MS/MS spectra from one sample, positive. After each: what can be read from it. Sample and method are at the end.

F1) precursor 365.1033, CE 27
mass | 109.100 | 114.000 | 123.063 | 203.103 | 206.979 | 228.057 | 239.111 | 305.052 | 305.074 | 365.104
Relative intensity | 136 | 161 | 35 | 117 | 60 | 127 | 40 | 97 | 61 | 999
Tentative composition C12H22NaO11+. This scan alone may not settle the call. RT = 79 s

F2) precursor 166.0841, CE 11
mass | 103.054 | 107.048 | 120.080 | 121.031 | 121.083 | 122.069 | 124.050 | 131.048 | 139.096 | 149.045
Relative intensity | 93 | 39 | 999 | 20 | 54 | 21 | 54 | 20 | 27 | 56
Fragments with one fitting formula: 124.050 C5H6N3O+, 120.080 C8H10N+, 103.054 C8H7+. Possible markers: 120.080 (phenylalanine immonium). RT = 92 s

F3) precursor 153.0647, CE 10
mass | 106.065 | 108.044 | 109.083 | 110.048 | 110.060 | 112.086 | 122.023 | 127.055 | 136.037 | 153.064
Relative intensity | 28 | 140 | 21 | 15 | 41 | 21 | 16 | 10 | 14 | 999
annotation | - | C6H6NO+ (CH3NO lost) | - | - | C6H8NO+ (HNCO lost) | - | C6H4NO2+ (CH5N lost) | - | - | C7H9N2O2+ (precursor)
Likely N1-Methyl-2-pyridone-5-carboxamide, Cn1cc(C(N)=O)ccc1=O (C7H8N2O2, [M+H]+). This scan alone may not settle the call. RT = 92 s.
Chance of each structure for C7H8N2O2 [M+H]+: 0.84 N1-Methyl-2-pyridone-5-carboxamide, Cn1cc(C(N)=O)ccc1=O; 0.16 not listed

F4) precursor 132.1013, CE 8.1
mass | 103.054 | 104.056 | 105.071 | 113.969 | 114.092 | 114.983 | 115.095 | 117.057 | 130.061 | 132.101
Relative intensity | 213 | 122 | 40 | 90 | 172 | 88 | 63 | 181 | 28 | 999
Composition C6H14NO2+; not identified further. RT = 92 s

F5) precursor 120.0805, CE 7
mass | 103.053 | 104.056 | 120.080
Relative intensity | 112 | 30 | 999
annotation | C8H7+ (NH3 lost) | - | C8H10N+ (precursor)
Tentative composition C8H10N+. RT = 95 s

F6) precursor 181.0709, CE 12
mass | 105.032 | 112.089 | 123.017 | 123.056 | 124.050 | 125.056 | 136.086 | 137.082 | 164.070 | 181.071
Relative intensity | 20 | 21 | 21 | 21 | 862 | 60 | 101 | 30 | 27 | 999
annotation | - | - | - | - | C5H6N3O+ (C2H3NO lost) | - | - | - | - | C7H9N4O2+ (precursor)
Likely formula C7H8N4O2 ([M+H]+, ion C7H9N4O2+). This scan alone may not settle the call. RT = 95 s.
Chance of each structure for C7H8N4O2 [M+H]+: 0.21 Paraxanthine, Cn1c(O)nc2ncn(C)c2c1=O; 0.09 Cn1c2ncnc-2c(O)n(C)c1=O; 0.08 Theophylline, Cn1c(=O)c2[nH]cnc2n(C)c1=O; 0.62 not listed

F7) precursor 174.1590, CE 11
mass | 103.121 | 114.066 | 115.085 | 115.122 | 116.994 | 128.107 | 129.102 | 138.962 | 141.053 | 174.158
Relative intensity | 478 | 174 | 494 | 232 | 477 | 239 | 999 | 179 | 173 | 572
Precursor loses C2H7N to 129.102, C3H9N to 115.085. Fragments with one fitting formula: 129.102 C6H13N2O+, 115.085 C5H11N2O+. RT = 99 s

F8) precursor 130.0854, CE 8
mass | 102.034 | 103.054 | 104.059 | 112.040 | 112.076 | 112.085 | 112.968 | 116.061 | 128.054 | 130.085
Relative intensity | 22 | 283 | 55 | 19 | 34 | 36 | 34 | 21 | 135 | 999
Likely formula C6H11NO2 ([M+H]+, ion C6H12NO2+). The spectrum may be mixed. RT = 100 s

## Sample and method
Source: Homo sapiens
Mass spectrometer: Agilent 6550 QTOF
Sample: clinical group: unexplained infertility; material: follicular fluid; method: RPLC positive mode; fertility status: UI; sample source: Follicular fluid
Title: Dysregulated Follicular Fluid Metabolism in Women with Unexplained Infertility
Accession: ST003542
